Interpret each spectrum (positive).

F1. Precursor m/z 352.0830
**Intense** 287.035 [C12H13Cl2N2O2+ (CH7NO2 lost)] 299.035 [C13H13Cl2N2O2+ (2 H2O + NH3 lost)]
**Moderate** 257.024 [C11H11Cl2N2O+ (C2H9NO3 lost)] 317.045 [C13H15Cl2N2O3+ (H2O + NH3 lost)] 316.140 300.038
**Faint** 245.025 [C10H11Cl2N2O+ (C3H9NO3 lost)] 269.025 219.101 190.086 [C11H12NO2+ (C2H8Cl2N2O2 lost)] 288.037 136.062 129.055 [C6H9O3+] 130.065 [C9H8N+]
Which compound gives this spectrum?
[M+NH4]+ of C13H16Cl2N2O4; best candidate, uncertain: CC(=O)Nc1ccc(C(O)C(CO)NC(=O)C(Cl)Cl)cc1. Class: Benzene and substituted derivatives. Eluted at 1.3 min.
Ranked candidates for C13H16Cl2N2O4 [M+NH4]+: CC(=O)Nc1ccc(C(O)C(CO)NC(=O)C(Cl)Cl)cc1 (65%); CC(=O)Nc1cccc(C(O)C(CO)NC(=O)C(Cl)Cl)c1 (in silico) (3%); not listed (32%)

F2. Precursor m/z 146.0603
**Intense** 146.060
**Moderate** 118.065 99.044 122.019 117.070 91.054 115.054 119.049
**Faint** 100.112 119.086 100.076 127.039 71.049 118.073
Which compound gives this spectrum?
The ion is C9H8NO+. Eluted at 1.5 min.

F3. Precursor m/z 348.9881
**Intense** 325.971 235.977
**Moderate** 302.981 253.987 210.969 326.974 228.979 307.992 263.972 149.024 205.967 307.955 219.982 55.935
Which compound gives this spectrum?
Reads as inorganic or metal-containing ion. Eluted at 1.4 min.

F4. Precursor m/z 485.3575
**Intense** 102.091 [C5H12NO+] 485.358 [precursor]
**Moderate** 184.170 [C11H22NO+] 302.195 [C15H28NO5+ (C11H21NO lost)]
**Faint** 123.117 [C9H15+] 128.107 [C7H14NO+]
Best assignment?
[M+H]+ of C26H48N2O6, probably CC1(C)CC(OC(=O)CCC(=O)OC2CC(C)(C)N(CCO)C(C)(C)C2)CC(C)(C)N1CCO. Class: Piperidines. Eluted at 1.3 min.
Ranked candidates for C26H48N2O6 [M+H]+: CC1(C)CC(OC(=O)CCC(=O)OC2CC(C)(C)N(CCO)C(C)(C)C2)CC(C)(C)N1CCO (72%); CCON1C(C)(C)CC(OC(=O)CCC(=O)OC2CC(C)(C)N(OCC)C(C)(C)C2)CC1(C)C (4%); not listed (24%)

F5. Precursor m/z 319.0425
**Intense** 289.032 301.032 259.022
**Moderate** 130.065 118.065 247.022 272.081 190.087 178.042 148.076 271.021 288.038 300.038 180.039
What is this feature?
Reads as metal adduct ion. Eluted at 1.4 min.

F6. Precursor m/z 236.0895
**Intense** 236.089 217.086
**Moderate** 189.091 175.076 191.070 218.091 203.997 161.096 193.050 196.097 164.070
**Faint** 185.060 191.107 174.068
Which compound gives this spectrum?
The ion is C10H15NNaO4+. Another ion of the same compound would help confirm this. Eluted at 1.4 min.

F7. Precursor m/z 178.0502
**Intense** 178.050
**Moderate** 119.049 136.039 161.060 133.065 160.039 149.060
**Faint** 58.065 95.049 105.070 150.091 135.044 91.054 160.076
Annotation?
The ion is C9H8NO3+. This scan alone may not settle the call. Eluted at 1.4 min.

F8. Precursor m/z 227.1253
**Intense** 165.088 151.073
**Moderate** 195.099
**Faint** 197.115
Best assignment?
Precursor loses CH4O to 195.099. Ranked ion formulas (unconfirmed): C10H20NaO4+, score 0.11. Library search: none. Eluted at 1.4 min.

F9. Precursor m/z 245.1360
**Intense** 165.088 [C6H9N6+ (C2H8O3 lost)] 151.073 86.096 [C5H12N+ (C3H5N5O3 lost)] 195.099 [C7H11N6O+ (CH6O2 lost)]
**Moderate** 227.125 [C8H15N6O2+ (H2O lost)] 183.099 [C6H11N6O+ (C2H6O2 lost)] 91.054
**Faint** 213.109 [C7H13N6O2+ (CH4O lost)] 85.028 [C4H5O2+ (C4H12N6O lost)] 69.070 175.087 70.065 [C4H8N+ (C4H9N5O3 lost)]
Annotation?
Ion formula probably C8H17N6O3+. Eluted at 1.3 min.

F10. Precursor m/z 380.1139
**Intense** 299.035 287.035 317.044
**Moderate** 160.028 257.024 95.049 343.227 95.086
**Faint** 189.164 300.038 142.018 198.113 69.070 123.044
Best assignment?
Low-mass fragments fit 123.044 C7H7O2+, 95.086 C7H11+, 95.049 C6H7O+, 69.070 C5H9+. Ranked ion formulas (unconfirmed): C19H20ClN3NaO2+, score 0.18. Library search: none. Eluted at 1.3 min.

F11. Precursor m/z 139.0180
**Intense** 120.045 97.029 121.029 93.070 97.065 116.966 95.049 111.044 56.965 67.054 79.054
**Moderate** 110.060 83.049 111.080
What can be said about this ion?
Formula: undetermined. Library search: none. Eluted at 1.3 min.

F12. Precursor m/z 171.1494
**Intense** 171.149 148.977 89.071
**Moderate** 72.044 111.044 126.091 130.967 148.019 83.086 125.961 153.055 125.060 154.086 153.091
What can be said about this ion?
Ion formula probably C9H19N2O+. Eluted at 1.3 min.

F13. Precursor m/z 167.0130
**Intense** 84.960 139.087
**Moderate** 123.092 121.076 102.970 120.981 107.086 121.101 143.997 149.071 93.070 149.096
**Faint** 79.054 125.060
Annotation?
Likely calcium adduct ion: CaC5H7N2O2+. This scan alone may not settle the call. Eluted at 1.5 min.

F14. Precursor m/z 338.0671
**Intense** 273.019 [C11H11Cl2N2O2+ (CH7NO2 lost)] 285.019 [C12H11Cl2N2O2+ (2 H2O + NH3 lost)]
**Moderate** 303.030 [C12H13Cl2N2O3+ (H2O + NH3 lost)] 158.060 [C10H8NO+ (C2H10Cl2N2O3 lost)] 255.009 [C11H9Cl2N2O+ (CH9NO3 lost)] 176.071 [C10H10NO2+ (C2H8Cl2N2O2 lost)] 274.023
**Faint** 184.170 286.023 206.037 [C11H9ClNO+ (CH9ClN2O3 lost)] 146.060 [C9H8NO+ (C3H10Cl2N2O3 lost)] 219.032 [C11H8ClN2O+ (CH10ClNO3 lost)] 163.087 [C9H11N2O+ (C3H7Cl2NO3 lost)] 130.065 [C9H8N+]
Identity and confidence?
C12H18Cl2N3O4+; most likely C12H14Cl2N2O4 as [M+NH4]+. No structure assigned. Class: Benzene and substituted derivatives. Eluted at 1.2 min.
Ranked candidates for C12H14Cl2N2O4 [M+NH4]+: NC(=O)c1ccc(C(O)C(CO)NC(=O)C(Cl)Cl)cc1 (18%); O=CNc1ccc(C(O)C(CO)NC(=O)C(Cl)Cl)cc1 (in silico) (12%); not listed (70%)

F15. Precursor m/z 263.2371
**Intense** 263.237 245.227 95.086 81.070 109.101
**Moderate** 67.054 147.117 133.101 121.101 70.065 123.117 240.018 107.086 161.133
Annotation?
Precursor loses H2O to 245.227. Low-mass fragments fit 161.133 C12H17+, 147.117 C11H15+, 133.101 C10H13+, 123.117 C9H15+, 121.101 C9H13+, 109.101 C8H13+, 107.086 C8H11+, 95.086 C7H11+, 81.070 C6H9+, 67.054 C5H7+. Formula: undetermined. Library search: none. Eluted at 1.2 min.

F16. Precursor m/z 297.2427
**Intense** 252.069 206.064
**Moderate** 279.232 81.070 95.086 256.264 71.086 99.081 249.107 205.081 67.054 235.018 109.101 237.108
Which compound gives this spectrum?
The ion is C18H33O3+. Some main peaks are unassigned, so the spectrum may be mixed. Eluted at 1.4 min.

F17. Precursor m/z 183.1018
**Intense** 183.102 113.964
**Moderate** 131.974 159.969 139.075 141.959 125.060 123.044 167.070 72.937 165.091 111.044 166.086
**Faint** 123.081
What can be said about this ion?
C10H15O3+; most likely C10H14O3 as [M+H]+. No structure assigned. Eluted at 1.3 min.

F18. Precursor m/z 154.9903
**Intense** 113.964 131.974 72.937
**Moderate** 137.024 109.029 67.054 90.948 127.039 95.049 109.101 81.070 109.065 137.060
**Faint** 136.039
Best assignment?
Likely iron adduct ion: FeC4H7N2O+. Eluted at 1.5 min.

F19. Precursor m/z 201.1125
**Intense** 165.091 [C10H13O2+ (2 H2O lost)] 157.057 183.103 201.111 [precursor] 137.096 [C9H13O+ (CH2O2 + H2O lost)] 131.974
**Moderate** 119.086 [C9H11+ (CH6O4 lost)] 79.054 [C6H7+ (C4H10O4 lost)] 93.070 [C7H9+ (C3H8O4 lost)] 155.096 81.070 [C6H9+ (C4H8O4 lost)] 57.070 [C4H9+ (C6H8O4 lost)] 147.081 [C10H11O+ (3 H2O lost)] 159.970
Best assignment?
C10H17O4+; most likely C10H16O4 as [M+H]+. No structure assigned. Eluted at 1.1 min.

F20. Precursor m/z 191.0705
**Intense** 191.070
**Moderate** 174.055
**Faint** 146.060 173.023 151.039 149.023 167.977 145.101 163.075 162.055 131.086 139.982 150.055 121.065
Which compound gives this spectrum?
Likely calcium adduct ion: CaC5H15N2O3+. Eluted at 1.4 min.

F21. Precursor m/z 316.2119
**Intense** 316.212 [precursor] 216.123 [C10H18NO4+ (C6H12O lost)]
**Moderate** 176.092 [C7H14NO4+ (C9H16O lost)] 159.065 [C7H11O4+ (C9H19NO lost)] 102.091 [C5H12NO+]
**Faint** 123.117 [C9H15+ (C7H15NO5 lost)] 85.065 [C5H9O+] 217.126 115.039 [C5H7O3+]
Identity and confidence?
[M+H]+ of C16H29NO5; best candidate, uncertain: COC(=O)CCC(=O)OCCN1C(C)(C)CC(O)CC1(C)C. Eluted at 1.3 min.
Ranked candidates for C16H29NO5 [M+H]+: COC(=O)CCC(=O)OCCN1C(C)(C)CC(O)CC1(C)C (66%); C=C(CC(=O)OC)OOCCN1C(C)(C)CC(O)CC1(C)C (6%); COC(=O)CCC(=O)OCCN1C(C)(C)CCC(O)C1(C)C (3%); not listed (25%)

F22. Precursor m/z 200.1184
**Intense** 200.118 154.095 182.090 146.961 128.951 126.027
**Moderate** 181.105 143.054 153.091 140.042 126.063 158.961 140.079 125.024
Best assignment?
Formula: undetermined. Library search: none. Eluted at 1.5 min.

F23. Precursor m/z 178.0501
**Intense** 178.050 [precursor]
**Moderate** 136.039 [C7H6NO2+ (C2H2O lost)] 119.049 [C8H7O+ (CHNO2 lost)]
**Faint** 161.060 160.039 [C9H6NO2+ (H2O lost)] 133.065 58.065 149.060 95.049 [C6H7O+ (C3HNO2 lost)] 135.044 [C8H7O2+ (HNCO lost)] 105.070 150.091 91.054 [C7H7+ (C2HNO3 lost)] 160.075
Which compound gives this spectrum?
C9H8NO3+; most likely C9H7NO3 as [M+H]+. No structure assigned. Eluted at 1.2 min.

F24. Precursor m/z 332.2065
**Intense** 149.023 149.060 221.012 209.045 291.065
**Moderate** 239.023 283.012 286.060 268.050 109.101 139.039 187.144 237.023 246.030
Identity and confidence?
Ion formula probably C16H30NO6+. This scan alone may not settle the call. Eluted at 1.5 min.

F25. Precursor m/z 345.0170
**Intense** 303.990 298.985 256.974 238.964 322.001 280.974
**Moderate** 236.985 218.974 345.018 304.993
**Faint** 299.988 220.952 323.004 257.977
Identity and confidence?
Reads as inorganic or metal-containing ion. Eluted at 1.5 min.

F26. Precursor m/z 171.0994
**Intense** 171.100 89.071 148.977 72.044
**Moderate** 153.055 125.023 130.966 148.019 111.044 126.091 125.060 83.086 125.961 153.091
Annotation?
Low-mass fragments fit 126.091 C7H12NO+, 125.060 C7H9O2+, 111.044 C6H7O2+. Formula: undetermined. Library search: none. Eluted at 1.4 min.

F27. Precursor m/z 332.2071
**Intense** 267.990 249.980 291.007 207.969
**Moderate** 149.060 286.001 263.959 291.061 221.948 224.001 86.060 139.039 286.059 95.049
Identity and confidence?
Ion formula probably C16H30NO6+. This scan alone may not settle the call. Some main peaks are unassigned, so the spectrum may be mixed. Eluted at 1.1 min.

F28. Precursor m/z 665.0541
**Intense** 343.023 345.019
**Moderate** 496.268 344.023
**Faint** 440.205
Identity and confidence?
Ranked ion formulas (unconfirmed): C28H22ClO17+, score 0.12. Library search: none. Eluted at 1.2 min.

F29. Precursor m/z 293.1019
**Intense** 257.081 [C15H13O4+ (2 H2O lost)] 275.091 [C15H15O5+ (H2O lost)]
**Moderate** 229.086 [C14H13O3+ (CH2O2 + H2O lost)] 209.019 293.100 [precursor] 288.053 207.023 258.084
**Faint** 201.091 [C13H13O2+ (C2H4O4 lost)] 270.045 229.009 239.070 [C15H11O3+ (3 H2O lost)] 221.013 231.102 [C14H15O3+ (CH2O3 lost)]
What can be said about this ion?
[M+H]+ of C15H16O6; best candidate, uncertain: Altenuene, COc1cc(O)c2c(c1)C1=CC(O)C(O)CC1(C)OC2=O. Eluted at 1.4 min.
Ranked candidates for C15H16O6 [M+H]+: Altenuene, COc1cc(O)c2c(c1)C1=CC(O)C(O)CC1(C)OC2=O (61%); not listed (39%)

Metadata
Organism: Alternaria
Acquired on: Q Exactive
This injection: extract: ethyl acetate; time: 3 weeks; method: C18 reverse phase, positive ESI, Q Exactive; material: fungal culture extract
Title: Chemical and Genetic Fungal Diversity
